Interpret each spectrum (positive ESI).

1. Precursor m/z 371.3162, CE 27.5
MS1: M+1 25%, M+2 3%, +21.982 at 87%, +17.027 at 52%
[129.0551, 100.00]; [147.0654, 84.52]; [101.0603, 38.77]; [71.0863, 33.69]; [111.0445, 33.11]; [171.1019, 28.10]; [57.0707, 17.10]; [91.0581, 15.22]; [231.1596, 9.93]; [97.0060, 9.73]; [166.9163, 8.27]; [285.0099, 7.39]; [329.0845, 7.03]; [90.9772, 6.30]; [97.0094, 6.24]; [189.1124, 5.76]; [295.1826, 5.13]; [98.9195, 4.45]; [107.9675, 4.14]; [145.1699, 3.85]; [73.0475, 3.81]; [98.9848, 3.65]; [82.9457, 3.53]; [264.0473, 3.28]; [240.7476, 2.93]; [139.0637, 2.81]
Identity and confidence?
Peaks explained: 147.0654 C6H11O4+, 129.0551 C6H9O3+, 101.0603 C5H9O2+, 71.0863 C5H11+. Tentatively Di(2-ethylhexyl) adipate, CCCCC(CC)COC(=O)CCCCC(=O)OCC(CC)CCCC (C22H42O4, [M+H]+). Class: Fatty Acyls. (p = 0.66). Retention 524 s.
Structure candidates for C22H42O4 [M+H]+, most likely first: Di(2-ethylhexyl) adipate, CCCCC(CC)COC(=O)CCCCC(=O)OCC(CC)CCCC 0.66 | Dioctyl adipate, CCCCCCCCOC(=O)CCCCC(=O)OCCCCCCCC 0.08 | none of these 0.26

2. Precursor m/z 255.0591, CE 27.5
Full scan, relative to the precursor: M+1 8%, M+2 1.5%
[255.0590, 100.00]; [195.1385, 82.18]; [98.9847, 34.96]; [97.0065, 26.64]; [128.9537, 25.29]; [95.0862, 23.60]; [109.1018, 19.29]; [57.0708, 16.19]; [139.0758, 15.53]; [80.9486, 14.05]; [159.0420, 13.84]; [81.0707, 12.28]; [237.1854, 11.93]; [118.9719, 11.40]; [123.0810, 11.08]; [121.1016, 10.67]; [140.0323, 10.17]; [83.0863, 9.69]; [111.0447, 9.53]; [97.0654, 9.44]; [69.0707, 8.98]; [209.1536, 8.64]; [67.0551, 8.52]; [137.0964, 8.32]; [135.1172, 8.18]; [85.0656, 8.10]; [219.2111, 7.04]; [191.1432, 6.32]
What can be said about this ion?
Not annotated. Retention 525 s.

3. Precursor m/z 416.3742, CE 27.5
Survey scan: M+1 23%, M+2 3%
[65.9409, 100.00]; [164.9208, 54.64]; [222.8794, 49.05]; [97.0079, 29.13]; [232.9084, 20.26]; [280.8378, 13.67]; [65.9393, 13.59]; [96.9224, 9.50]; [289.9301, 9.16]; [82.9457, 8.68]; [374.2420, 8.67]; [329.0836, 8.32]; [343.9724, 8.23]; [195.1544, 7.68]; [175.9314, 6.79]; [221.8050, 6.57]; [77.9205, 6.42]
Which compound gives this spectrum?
Ion formula probably C24H50NO4+. This scan alone may not settle the call. Much of the strong signal is not assigned to this ion. Retention 525 s.

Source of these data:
Instrument: Thermo Q Exactive Orbitrap
Study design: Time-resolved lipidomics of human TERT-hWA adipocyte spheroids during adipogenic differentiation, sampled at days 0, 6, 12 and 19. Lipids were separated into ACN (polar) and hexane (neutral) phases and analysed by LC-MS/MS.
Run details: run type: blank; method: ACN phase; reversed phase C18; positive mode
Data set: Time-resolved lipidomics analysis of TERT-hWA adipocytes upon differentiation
